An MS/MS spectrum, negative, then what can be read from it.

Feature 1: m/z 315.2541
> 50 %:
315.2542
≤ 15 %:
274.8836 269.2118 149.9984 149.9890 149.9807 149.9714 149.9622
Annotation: Tentative composition C18H35O4-. Eluted at 10.1 min. CE 35.

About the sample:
Source: Homo sapiens
MS platform: Thermo Fusion Tribrid Orbitrap
This injection: material: colon biopsy; clinical group: ulcerative colitis; treatment: before FMT-AID; factor: Pre-FMT; chromatography: Reversed phase; ACQUITY UPLC CSH C18 (100 x 1 mm, 1.7 um); sample source: Biopsy
Title: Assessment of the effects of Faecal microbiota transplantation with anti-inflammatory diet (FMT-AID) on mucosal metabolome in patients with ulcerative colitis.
